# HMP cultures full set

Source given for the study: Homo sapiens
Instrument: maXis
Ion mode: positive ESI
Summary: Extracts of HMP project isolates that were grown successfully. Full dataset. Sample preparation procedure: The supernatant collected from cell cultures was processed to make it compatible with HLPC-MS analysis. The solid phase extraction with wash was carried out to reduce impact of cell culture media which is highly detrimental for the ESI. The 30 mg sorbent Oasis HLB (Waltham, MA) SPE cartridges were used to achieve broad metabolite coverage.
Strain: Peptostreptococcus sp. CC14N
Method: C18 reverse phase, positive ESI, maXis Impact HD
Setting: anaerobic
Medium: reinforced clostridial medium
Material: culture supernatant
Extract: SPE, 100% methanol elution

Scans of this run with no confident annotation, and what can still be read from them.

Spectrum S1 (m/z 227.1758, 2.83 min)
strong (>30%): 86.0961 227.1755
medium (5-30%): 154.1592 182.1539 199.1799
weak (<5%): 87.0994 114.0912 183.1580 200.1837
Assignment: Tentatively Cyclo(L-leucyl-leucyl), CC(C)CC1NC(=O)C(CC(C)C)NC1=O or a related isomer (C12H22N2O2, [M+H]+). Likely class: Carboxylic acids and derivatives. Confidence 0.51.
Peak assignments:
  86.0961 = C5H12N+ (C7H11NO2 lost)
  114.0912 = C6H12NO+ (C6H11NO lost)
  154.1592 = C10H20N+ (C2H3NO2 lost)
  182.1539 = C11H20NO+ (CH3NO lost)
  199.1799 = C11H23N2O+ (CO lost)
  227.1755 = C12H23N2O2+ precursor
Structure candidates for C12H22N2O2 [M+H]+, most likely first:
  0.51 Cyclo(L-leucyl-leucyl), CC(C)CC1NC(=O)C(CC(C)C)NC1=O
  0.04 Cyclo-(Leu-Ile), CCC(C)C1N=C(O)C(CC(C)C)N=C1O
  0.45 not listed

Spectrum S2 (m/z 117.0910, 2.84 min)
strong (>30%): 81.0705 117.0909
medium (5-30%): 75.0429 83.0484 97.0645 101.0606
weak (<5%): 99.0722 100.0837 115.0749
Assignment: C6H13O2+; most likely C6H12O2 as [M+H]+. No structure assigned. Confidence 0.87.
Peak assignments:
  75.0429 = C3H7O2+ (C3H6 lost)
  81.0705 = C6H9+ (2 H2O lost)
  83.0484 = C5H7O+ (CH6O lost)
  101.0606 = C5H9O2+ (CH4 lost)
  117.0909 = C6H13O2+ precursor
Structure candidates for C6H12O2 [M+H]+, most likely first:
  0.23 CCC(C)CC(=O)O
  0.14 hexanoate, CCCCCC(=O)O
  0.14 Methyl isovalerate, COC(=O)CC(C)C
  0.12 4-Methylvaleric acid, CC(C)CCC(=O)O
  0.06 2-Methylvaleric Acid, CCCC(C)C(=O)O
  0.31 not listed

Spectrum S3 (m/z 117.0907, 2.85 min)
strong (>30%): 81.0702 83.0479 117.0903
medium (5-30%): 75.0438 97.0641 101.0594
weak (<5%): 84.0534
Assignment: C6H13O2+; most likely C6H12O2 as [M+H]+. No structure assigned. Confidence 0.87.
Peak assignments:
  75.0438 = C3H7O2+ (C3H6 lost)
  81.0702 = C6H9+ (2 H2O lost)
  83.0479 = C5H7O+ (CH6O lost)
  101.0594 = C5H9O2+ (CH4 lost)
  117.0903 = C6H13O2+ precursor
Structure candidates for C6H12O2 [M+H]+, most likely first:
  0.23 CCC(C)CC(=O)O
  0.14 hexanoate, CCCCCC(=O)O
  0.14 Methyl isovalerate, COC(=O)CC(C)C
  0.12 4-Methylvaleric acid, CC(C)CCC(=O)O
  0.06 2-Methylvaleric Acid, CCCC(C)C(=O)O
  0.31 not listed

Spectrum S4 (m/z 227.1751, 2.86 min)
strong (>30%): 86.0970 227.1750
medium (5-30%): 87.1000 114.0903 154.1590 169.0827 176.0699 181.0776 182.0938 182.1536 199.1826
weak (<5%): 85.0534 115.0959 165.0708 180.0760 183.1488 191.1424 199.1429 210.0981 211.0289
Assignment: Ion formula C12H23N2O2+; adduct and structure open. Likely class: Carboxylic acids and derivatives. This scan alone may not settle the call. Confidence 0.97.
Peak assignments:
  86.0970 = C5H12N+ (C7H11NO2 lost)
  114.0903 = C6H12NO+ (C6H11NO lost)
  154.1590 = C10H20N+ (C2H3NO2 lost)
  182.1536 = C11H20NO+ (CH3NO lost)
  183.1488 = C10H19N2O+ (C2H4O lost)
  199.1429 = C10H19N2O2+ (C2H4 lost)
  227.1750 = C12H23N2O2+ precursor
Structure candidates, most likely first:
  0.23 Leucylleucine, CC(C)CC(N)C(=O)NC(CC(C)C)C(=O)O as [M+H-H2O]+
  0.10 Cyclo(L-leucyl-leucyl), CC(C)CC1NC(=O)C(CC(C)C)NC1=O as [M+H]+
  0.08 Cyclo-(Leu-Ile), CCC(C)C1N=C(O)C(CC(C)C)N=C1O as [M+H]+
  0.59 not listed

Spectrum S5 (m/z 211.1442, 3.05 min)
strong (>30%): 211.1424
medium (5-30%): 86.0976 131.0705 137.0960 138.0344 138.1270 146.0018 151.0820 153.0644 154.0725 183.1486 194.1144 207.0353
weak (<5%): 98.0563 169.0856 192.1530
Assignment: Ion formula C11H19N2O2+; adduct and structure open.

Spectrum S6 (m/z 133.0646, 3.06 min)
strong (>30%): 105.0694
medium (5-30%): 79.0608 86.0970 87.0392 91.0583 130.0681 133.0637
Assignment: Ion formula C9H9O+; adduct and structure open. This scan alone may not settle the call. Confidence 0.98.
Peak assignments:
  105.0694 = C8H9+ (CO lost)
  133.0637 = C9H9O+ precursor

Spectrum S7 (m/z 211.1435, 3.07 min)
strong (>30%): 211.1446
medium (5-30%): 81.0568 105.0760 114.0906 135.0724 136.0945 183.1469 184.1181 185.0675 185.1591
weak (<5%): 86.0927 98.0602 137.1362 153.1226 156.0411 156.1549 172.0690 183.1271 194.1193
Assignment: Ion formula C11H19N2O2+; adduct and structure open.

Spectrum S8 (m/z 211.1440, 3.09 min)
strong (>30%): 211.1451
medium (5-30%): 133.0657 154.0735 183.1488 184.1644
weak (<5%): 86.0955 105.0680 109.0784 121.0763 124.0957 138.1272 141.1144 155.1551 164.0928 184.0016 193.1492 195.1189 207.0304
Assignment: Tentatively Cyclo(proline-leucine), CC(C)CC1NC(=O)C2CCCN2C1=O or a related isomer (C11H18N2O2, [M+H]+). Likely class: Carboxylic acids and derivatives. Confidence 0.60.
Peak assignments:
  86.0955 = C5H12N+ (C6H7NO2 lost)
  121.0763 = C7H9N2+ (C4H10O2 lost)
  133.0657 = C9H9O+ (C2H10N2O lost)
  138.1272 = C9H16N+ (C2H3NO2 lost)
  154.0735 = C7H10N2O2+•
  155.1551 = C9H19N2+ (C2O2 lost)
  164.0928 = C9H12N2O+•
  183.1488 = C10H19N2O+ (CO lost)
  211.1451 = C11H19N2O2+ precursor
Structure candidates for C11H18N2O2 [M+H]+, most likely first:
  0.43 Cyclo(proline-leucine), CC(C)CC1NC(=O)C2CCCN2C1=O
  0.05 CCCCC1NC(=O)C2CCCN2C1=O
  0.52 not listed

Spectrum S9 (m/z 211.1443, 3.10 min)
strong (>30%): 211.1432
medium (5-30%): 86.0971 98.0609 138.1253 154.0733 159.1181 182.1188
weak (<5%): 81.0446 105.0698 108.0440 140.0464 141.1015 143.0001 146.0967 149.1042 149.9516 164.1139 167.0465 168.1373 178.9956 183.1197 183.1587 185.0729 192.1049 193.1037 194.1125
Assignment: C11H19N2O2+; most likely C11H18N2O2 as [M+H]+. No structure assigned.

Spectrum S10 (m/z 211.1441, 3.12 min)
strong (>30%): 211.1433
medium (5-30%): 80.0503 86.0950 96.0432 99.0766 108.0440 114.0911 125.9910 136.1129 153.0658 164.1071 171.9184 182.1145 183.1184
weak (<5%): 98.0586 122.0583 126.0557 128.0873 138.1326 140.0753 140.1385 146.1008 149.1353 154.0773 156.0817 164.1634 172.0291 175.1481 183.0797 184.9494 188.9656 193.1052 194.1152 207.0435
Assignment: C11H19N2O2+; most likely C11H18N2O2 as [M+H]+. No structure assigned.

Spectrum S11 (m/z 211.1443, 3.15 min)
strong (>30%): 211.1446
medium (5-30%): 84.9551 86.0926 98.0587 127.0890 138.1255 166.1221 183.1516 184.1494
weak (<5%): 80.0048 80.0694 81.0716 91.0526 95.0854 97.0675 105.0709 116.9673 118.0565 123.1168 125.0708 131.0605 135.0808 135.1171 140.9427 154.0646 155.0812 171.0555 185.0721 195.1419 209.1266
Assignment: C11H19N2O2+; most likely C11H18N2O2 as [M+H]+. No structure assigned.

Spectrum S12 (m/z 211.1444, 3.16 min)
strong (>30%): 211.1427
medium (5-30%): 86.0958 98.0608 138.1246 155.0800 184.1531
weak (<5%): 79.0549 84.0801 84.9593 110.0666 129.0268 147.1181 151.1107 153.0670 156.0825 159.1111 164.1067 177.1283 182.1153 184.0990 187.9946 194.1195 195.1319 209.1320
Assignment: C11H19N2O2+; most likely C11H18N2O2 as [M+H]+. No structure assigned.

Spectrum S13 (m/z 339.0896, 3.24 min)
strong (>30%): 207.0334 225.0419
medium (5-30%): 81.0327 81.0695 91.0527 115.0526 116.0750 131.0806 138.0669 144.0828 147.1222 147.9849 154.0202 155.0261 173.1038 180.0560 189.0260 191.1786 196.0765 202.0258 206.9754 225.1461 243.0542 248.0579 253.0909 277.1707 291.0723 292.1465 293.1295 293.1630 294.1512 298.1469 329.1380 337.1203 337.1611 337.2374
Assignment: Small ions: 131.0806 C5H11N2O2+, 81.0695 C6H9+.

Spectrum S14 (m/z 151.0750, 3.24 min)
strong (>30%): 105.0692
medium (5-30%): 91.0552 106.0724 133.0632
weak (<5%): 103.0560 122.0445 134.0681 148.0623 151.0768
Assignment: C9H11O2+; most likely C9H10O2 as [M+H]+. No structure assigned. Confidence 0.84.
Peak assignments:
  91.0552 = C7H7+ (C2H4O2 lost)
  105.0692 = C8H9+ (CH2O2 lost)
  133.0632 = C9H9O+ (H2O lost)
  151.0768 = C9H11O2+ precursor
Structure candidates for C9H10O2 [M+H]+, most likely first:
  0.30 Hydrocinnamic acid, O=C(O)CCc1ccccc1
  0.05 CC(=O)c1cc(C)ccc1O
  0.65 not listed

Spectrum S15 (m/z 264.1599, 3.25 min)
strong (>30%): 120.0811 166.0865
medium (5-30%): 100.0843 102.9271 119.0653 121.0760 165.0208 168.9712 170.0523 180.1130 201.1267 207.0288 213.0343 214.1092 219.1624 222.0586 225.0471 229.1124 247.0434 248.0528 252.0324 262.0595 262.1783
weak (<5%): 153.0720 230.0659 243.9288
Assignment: Tentatively Phe-C6:0, CCCCCC(=O)NC(Cc1ccccc1)C(=O)O or a related isomer (C15H21NO3, [M+H]+). Likely class: Carboxylic acids and derivatives. Confidence 0.58.
Peak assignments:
  120.0811 = C8H10N+ (C7H12O3 lost)
  166.0865 = C9H12NO2+ (C6H10O lost)
  201.1267 = C14H17O+ (CH5NO2 lost)
  219.1624 = C14H21NO+•
Structure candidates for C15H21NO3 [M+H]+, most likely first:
  0.43 Phe-C6:0, CCCCCC(=O)NC(Cc1ccccc1)C(=O)O
  0.24 2-(4-methylpentanoylamino)-3-phenylpropanoic acid, CC(C)CCC(=O)NC(Cc1ccccc1)C(=O)O
  0.33 not listed

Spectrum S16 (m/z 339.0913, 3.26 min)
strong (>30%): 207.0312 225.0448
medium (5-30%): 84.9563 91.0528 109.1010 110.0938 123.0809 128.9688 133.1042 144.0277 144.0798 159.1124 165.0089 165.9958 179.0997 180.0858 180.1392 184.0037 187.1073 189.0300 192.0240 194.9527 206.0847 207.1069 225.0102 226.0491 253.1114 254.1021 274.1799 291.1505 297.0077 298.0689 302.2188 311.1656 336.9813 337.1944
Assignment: Small ions: 123.0809 C8H11O+, 109.1010 C8H13+.
